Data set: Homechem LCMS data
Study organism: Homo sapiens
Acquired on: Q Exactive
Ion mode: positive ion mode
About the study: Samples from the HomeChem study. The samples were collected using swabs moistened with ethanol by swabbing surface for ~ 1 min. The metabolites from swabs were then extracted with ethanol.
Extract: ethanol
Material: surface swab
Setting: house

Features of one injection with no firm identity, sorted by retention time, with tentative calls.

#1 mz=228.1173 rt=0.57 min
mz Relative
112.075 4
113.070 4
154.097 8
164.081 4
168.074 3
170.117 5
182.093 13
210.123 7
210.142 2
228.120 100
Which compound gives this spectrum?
Small ions: 154.097 C7H12N3O+, 113.070 C5H9N2O+. Formula: undetermined. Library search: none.

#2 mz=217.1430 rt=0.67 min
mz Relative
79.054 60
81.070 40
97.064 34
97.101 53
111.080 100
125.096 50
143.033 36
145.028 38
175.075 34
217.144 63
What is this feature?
Ion formula probably C11H21O4+.
Assigned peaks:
79.054: C6H7+ (loss of C5H14O4)
81.070: C6H9+ (loss of C5H12O4)
97.064: C6H9O+ (loss of C5H12O3)
97.101: C7H13+ (loss of C4H8O4)
111.080: C7H11O+ (loss of C4H10O3)
217.144: precursor

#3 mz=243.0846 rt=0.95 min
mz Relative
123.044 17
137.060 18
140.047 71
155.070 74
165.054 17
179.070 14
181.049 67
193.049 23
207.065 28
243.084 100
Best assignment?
Small ions: 155.070 C8H11O3+, 123.044 C7H7O2+. Formula: undetermined. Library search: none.

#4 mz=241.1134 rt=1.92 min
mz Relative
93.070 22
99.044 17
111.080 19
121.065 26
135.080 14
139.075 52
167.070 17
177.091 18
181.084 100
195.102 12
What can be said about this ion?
Formula: undetermined. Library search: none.

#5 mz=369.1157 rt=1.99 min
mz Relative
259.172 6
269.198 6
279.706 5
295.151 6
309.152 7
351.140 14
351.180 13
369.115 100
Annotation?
Ion formula probably C17H21O9+. A better scan would help confirm this.

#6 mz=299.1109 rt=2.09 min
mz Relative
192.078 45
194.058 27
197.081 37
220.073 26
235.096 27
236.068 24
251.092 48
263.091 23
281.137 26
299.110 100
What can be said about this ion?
Formula: undetermined. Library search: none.

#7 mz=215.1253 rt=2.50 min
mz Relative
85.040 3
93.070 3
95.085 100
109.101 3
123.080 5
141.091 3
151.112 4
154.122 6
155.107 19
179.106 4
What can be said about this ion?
Formula candidates: C9H20NaO4+ 0.09. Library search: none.

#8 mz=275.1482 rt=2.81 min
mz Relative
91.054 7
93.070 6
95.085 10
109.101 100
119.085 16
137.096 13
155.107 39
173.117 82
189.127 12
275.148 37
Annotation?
Ion formula probably C13H23O6+.
Assigned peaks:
91.054: C7H7+ (loss of C6H16O6)
93.070: C7H9+ (loss of C6H14O6)
95.085: C7H11+ (loss of C6H12O6)
109.101: C8H13+ (loss of C5H10O6)
119.085: C9H11+ (loss of C4H12O6)
137.096: C9H13O+ (loss of C4H10O5)
155.107: C9H15O2+ (loss of C4H8O4)
173.117: C9H17O3+ (loss of C4H6O3)
275.148: precursor

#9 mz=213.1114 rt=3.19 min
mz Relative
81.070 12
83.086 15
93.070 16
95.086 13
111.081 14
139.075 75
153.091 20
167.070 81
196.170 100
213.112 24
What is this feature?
The ion is C11H17O4+.
Assigned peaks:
81.070: C6H9+ (loss of C5H8O4)
83.086: C6H11+ (loss of C5H6O4)
93.070: C7H9+ (loss of C4H8O4)
95.086: C7H11+ (loss of C4H6O4)
111.081: C7H11O+ (loss of C4H6O3)
139.075: C8H11O2+ (loss of C3H6O2)
153.091: C9H13O2+ (loss of C2H4O2)
167.070: C9H11O3+ (loss of C2H6O)
213.112: precursor

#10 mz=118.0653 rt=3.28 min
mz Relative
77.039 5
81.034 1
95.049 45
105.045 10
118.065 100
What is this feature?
Ion formula probably C8H8N+.

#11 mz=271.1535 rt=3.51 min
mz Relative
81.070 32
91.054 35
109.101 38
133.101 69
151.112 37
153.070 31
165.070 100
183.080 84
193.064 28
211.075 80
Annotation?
The ion is C14H23O5+.
Assigned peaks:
81.070: C6H9+ (loss of C8H14O5)
91.054: C7H7+ (loss of C7H16O5)
109.101: C8H13+ (loss of C6H10O5)
133.101: C10H13+ (loss of C4H10O5)
151.112: C10H15O+ (loss of C4H8O4)
153.070: C12H9+ (loss of C2H14O5)
183.080: C13H11O+ (loss of CH12O4)

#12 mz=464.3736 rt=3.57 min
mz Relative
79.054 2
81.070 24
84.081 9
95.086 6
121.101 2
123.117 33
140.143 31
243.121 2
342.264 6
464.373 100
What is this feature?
Ion formula probably C28H50NO4+.
Assigned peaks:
79.054: C6H7+
81.070: C6H9+
84.081: C5H10N+
95.086: C7H11+
121.101: C9H13+
123.117: C9H15+
140.143: C9H18N+
342.264: C19H36NO4+ (loss of C9H14)
464.373: precursor

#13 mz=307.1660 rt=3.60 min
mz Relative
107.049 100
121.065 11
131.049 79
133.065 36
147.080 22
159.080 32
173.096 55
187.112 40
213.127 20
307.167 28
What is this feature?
Small ions: 121.065 C8H9O+, 107.049 C7H7O+. Formula candidates: C16H23N2O4+ 0.24. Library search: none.

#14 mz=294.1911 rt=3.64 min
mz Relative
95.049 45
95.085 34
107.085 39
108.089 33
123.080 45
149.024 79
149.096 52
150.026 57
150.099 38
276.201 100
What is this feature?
Ion formula probably C13H28NO6+. A better scan would help confirm this.

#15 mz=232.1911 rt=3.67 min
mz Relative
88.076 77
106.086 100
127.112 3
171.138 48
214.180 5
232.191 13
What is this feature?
[M+H]+ of C12H25NO3, probably N,N-bis(2-hydroxyethyl)octanamide, CCCCCCCC(=O)N(CCO)CCO. Class: Fatty Acyls.
Assigned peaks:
88.076: C4H10NO+ (loss of C8H16O2)
106.086: C4H12NO2+ (piece *N(CCO)CCO)
171.138: C10H19O2+ (loss of C2H7NO)
214.180: C12H24NO2+ (loss of H2O)
232.191: precursor
Candidates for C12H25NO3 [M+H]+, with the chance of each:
N,N-bis(2-hydroxyethyl)octanamide, CCCCCCCC(=O)N(CCO)CCO (0.78)
not listed (0.22)

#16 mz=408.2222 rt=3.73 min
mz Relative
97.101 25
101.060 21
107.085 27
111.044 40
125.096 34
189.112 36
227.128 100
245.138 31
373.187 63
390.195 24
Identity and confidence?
Ion formula probably C18H34NO9+.
Assigned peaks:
97.101: C7H13+
101.060: C5H9O2+
107.085: C8H11+
111.044: C6H7O2+
189.112: C9H17O4+
227.128: C12H19O4+ (loss of C6H15NO5)
245.138: C12H21O5+ (loss of C6H13NO4)
373.187: C18H29O8+ (loss of H2O + NH3)

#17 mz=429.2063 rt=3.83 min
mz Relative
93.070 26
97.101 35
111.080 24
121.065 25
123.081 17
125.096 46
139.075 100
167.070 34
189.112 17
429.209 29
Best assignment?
Formula candidates: C28H29O4+ 0.89. If C28H29O4+: main product ions: 189.112 C9H17O4+, 167.070 C9H11O3+, 139.075 C8H11O2+, 123.081 C8H11O+, 121.065 C8H9O+, 111.080 C7H11O+, 97.101 C7H13+, 93.070 C7H9+. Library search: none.

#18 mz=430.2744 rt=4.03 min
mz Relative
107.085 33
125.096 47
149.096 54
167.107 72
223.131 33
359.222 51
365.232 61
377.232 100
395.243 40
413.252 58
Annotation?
Small ions: 149.096 C10H13O+, 107.085 C8H11+. Formula: undetermined. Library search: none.

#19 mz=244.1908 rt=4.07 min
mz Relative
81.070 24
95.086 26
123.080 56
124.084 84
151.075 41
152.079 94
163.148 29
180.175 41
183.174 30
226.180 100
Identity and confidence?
Likely formula C13H25NO3 ([M+H]+, ion C13H26NO3+).
Assigned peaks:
81.070: C6H9+ (loss of C7H17NO3)
95.086: C7H11+ (loss of C6H15NO3)
123.080: C8H11O+ (loss of C5H15NO2)
163.148: C12H19+ (loss of CH7NO3)
180.175: C12H22N+ (loss of CH2O2 + H2O)
183.174: C12H23O+ (loss of CH3NO2)
226.180: C13H24NO2+ (loss of H2O)

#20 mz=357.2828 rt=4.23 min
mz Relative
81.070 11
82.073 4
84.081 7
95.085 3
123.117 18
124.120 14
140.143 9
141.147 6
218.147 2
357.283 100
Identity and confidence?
Likely formula C20H37NO4 ([M+H]+, ion C20H38NO4+). Class: Fatty Acyls. What was isolated is the M+1 isotope of that ion.

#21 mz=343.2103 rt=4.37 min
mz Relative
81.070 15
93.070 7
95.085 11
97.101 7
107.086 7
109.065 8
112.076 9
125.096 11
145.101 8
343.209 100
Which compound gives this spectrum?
Small ions: 145.101 C11H13+, 112.076 C6H10NO+, 109.065 C7H9O+, 107.086 C8H11+, 97.101 C7H13+, 95.085 C7H11+, 93.070 C7H9+, 81.070 C6H9+. Formula: undetermined. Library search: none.

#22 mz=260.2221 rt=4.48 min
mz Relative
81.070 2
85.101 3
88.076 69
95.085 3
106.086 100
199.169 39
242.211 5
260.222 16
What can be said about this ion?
[M+H]+ of C14H29NO3, probably N,N-bis(2-hydroxyethyl)decanamide, CCCCCCCCCC(=O)N(CCO)CCO. Class: Fatty Acyls.
Assigned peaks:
88.076: C4H10NO+ (loss of C10H20O2)
106.086: C4H12NO2+ (piece *N(CCO)CCO)
199.169: C12H23O2+ (loss of C2H7NO)
242.211: C14H28NO2+ (loss of H2O)
260.222: precursor
Candidates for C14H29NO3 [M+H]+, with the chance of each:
N,N-bis(2-hydroxyethyl)decanamide, CCCCCCCCCC(=O)N(CCO)CCO (0.77)
not listed (0.23)

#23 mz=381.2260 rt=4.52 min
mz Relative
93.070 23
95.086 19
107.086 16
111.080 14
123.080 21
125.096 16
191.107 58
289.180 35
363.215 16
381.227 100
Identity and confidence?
Ion formula probably C21H33O6+. A better scan would help confirm this.
Assigned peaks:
93.070: C7H9+
95.086: C7H11+
107.086: C8H11+
111.080: C7H11O+
123.080: C8H11O+
191.107: C12H15O2+ (loss of C9H18O4)
289.180: C18H25O3+ (loss of C3H8O3)
363.215: C21H31O5+ (loss of H2O)
381.227: precursor

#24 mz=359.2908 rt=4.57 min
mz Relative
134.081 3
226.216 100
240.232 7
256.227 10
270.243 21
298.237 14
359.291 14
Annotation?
Ion formula probably C19H39N2O4+.
Assigned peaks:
226.216: C14H28NO+ (loss of C5H11NO3)
240.232: C15H30NO+ (loss of C4H9NO3)
256.227: C15H30NO2+ (loss of C4H9NO2)
270.243: C16H32NO2+ (loss of C3H7NO2)
298.237: C17H32NO3+ (loss of C2H7NO)
359.291: precursor
Candidates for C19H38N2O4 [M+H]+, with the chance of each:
CCCCCCCCCCCC(=O)NCCN(CCO)CCC(=O)O (0.20)
CCCCCCCCCCCC(=O)NCCN(CCO)C(C)C(=O)O (0.06)
not listed (0.74)

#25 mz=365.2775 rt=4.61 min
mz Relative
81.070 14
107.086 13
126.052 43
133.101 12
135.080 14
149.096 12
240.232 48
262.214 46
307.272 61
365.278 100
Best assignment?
[M+Na]+ of C19H38N2O3; probably Lauramidopropyl betaine, CCCCCCCCCCCC(=O)NCCC[N+](C)(C)CC(=O)[O-] or a near isomer.
Assigned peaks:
81.070: C6H9+
107.086: C8H11+
126.052: C4H9NNaO2+
133.101: C10H13+
149.096: C10H13O+
240.232: C15H30NO+ (loss of C4H8NNaO2)
262.214: C15H29NNaO+ (loss of C4H9NO2)
307.272: C17H36N2NaO+ (loss of C2H2O2)
365.278: precursor
Candidates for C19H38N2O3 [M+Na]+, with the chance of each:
Lauramidopropyl betaine, CCCCCCCCCCCC(=O)NCCC[N+](C)(C)CC(=O)[O-] (0.79)
not listed (0.21)

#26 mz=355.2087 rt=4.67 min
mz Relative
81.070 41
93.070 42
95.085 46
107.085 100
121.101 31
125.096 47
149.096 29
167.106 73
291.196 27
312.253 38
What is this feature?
Small ions: 149.096 C10H13O+, 121.101 C9H13+, 107.085 C8H11+, 95.085 C7H11+, 93.070 C7H9+, 81.070 C6H9+. Formula: undetermined. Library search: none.

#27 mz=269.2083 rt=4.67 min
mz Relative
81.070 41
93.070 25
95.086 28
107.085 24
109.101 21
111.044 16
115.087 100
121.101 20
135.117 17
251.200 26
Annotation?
Formula: undetermined. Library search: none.

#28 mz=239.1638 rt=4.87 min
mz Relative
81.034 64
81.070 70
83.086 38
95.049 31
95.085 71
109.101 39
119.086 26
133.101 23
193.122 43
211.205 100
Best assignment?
Likely formula C14H22O3 ([M+H]+, ion C14H23O3+).
Assigned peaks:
81.034: C5H5O+ (loss of C9H18O2)
81.070: C6H9+ (loss of C8H14O3)
83.086: C6H11+ (loss of C8H12O3)
95.049: C6H7O+ (loss of C8H16O2)
95.085: C7H11+ (loss of C7H12O3)
109.101: C8H13+ (loss of C6H10O3)
119.086: C9H11+ (loss of C5H12O3)
133.101: C10H13+ (loss of C4H10O3)
193.122: C12H17O2+ (loss of C2H6O)
Candidates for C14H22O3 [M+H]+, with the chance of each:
CCOC(=O)CCCCCCCc1ccco1 (in silico) (0.13)
ethyl 7-(2-oxocyclopent-3-en-1-yl)heptanoate, CCOC(=O)CCCCCCC1CC=CC1=O (0.03)
not listed (0.84)

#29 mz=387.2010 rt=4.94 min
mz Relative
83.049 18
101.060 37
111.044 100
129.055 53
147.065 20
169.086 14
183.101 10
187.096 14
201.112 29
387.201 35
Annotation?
Likely formula C19H30O8 ([M+H]+, ion C19H31O8+).
Assigned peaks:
83.049: C5H7O+
101.060: C5H9O2+
111.044: C6H7O2+
129.055: C6H9O3+
147.065: C6H11O4+
169.086: C9H13O3+
183.101: C10H15O3+
187.096: C9H15O4+
201.112: C10H17O4+ (loss of C9H14O4)
387.201: precursor

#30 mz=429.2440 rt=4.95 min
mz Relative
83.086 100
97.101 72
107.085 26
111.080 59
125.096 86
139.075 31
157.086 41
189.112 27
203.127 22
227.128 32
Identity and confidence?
Small ions: 157.086 C8H13O3+, 111.080 C7H11O+, 107.085 C8H11+, 97.101 C7H13+, 83.086 C6H11+. Formula: undetermined. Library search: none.
